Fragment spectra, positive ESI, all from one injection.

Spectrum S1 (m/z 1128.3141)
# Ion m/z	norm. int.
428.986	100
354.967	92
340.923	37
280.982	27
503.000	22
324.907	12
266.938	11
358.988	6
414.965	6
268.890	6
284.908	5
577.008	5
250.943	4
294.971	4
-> Reads as siloxane background ion. This scan alone may not settle the call. (p = 0.93). Eluted at 1524 s.

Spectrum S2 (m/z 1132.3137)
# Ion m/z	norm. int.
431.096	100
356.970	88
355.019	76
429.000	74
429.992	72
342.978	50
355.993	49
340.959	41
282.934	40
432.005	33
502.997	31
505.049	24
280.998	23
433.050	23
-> Reads as siloxane background ion. This scan alone may not settle the call. (p = 0.93). Eluted at 1526 s.

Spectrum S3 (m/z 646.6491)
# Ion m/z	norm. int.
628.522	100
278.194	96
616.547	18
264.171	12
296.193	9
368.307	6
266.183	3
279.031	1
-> Composition C43H84NO2+; not identified further. This scan alone may not settle the call. Much of the strong signal is not assigned to this ion. Eluted at 1528 s.

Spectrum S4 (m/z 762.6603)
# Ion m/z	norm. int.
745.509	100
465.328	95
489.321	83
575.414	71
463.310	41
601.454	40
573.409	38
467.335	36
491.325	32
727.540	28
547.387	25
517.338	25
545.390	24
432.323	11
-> Composition C47H88NO6+; not identified further. This scan alone may not settle the call. Much of the strong signal is not assigned to this ion. Eluted at 1529 s.

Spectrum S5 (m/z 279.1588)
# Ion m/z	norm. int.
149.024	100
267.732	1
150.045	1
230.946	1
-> Ion C16H23O4+, likely [M+H]+ of C16H22O4; structure open. Likely class: Benzene and substituted derivatives. (p = 0.77). Eluted at 1530 s.
Peak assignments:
- m/z 149.024 C8H5O3+
Structure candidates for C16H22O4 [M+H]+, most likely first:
- Dibutyl phthalate, CCCCOC(=O)c1ccccc1C(=O)OCCCC, p=29%
- Diisobutyl phthalate, CC(C)COC(=O)c1ccccc1C(=O)OCC(C)C, p=8%
- Octyl hydrogen phthalate, CCCCCCCCOC(=O)c1ccccc1C(=O)O, p=6%
- MEHP, CCCCC(CC)COC(=O)c1ccccc1C(=O)O, p=5%
- not listed, p=52%

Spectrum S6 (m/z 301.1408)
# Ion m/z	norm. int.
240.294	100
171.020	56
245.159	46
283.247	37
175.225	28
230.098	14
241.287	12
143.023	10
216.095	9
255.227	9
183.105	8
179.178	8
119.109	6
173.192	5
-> Ion formula probably C16H22NaO4+. This scan alone may not settle the call. Much of the strong signal is not assigned to this ion. Eluted at 1536 s.

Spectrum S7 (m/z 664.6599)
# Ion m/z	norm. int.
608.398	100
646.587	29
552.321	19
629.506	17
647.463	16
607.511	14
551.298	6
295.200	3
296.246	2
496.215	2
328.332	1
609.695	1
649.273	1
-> Composition C43H86NO3+; not identified further. This scan alone may not settle the call. Much of the strong signal is not assigned to this ion. Eluted at 1540 s.

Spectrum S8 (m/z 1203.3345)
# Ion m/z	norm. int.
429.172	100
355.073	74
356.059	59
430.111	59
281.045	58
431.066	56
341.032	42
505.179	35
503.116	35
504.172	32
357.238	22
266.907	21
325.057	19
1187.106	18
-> Reads as siloxane background ion. This scan alone may not settle the call. (p = 0.93). Eluted at 1545 s.

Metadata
Acquired on: LTQ Velos ETD
Study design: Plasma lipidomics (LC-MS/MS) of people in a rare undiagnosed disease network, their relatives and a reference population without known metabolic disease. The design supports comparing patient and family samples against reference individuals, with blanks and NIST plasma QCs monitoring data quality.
Method: LC-MS/MS lipidomics positive mode
Run type: pooled QC
Dataset: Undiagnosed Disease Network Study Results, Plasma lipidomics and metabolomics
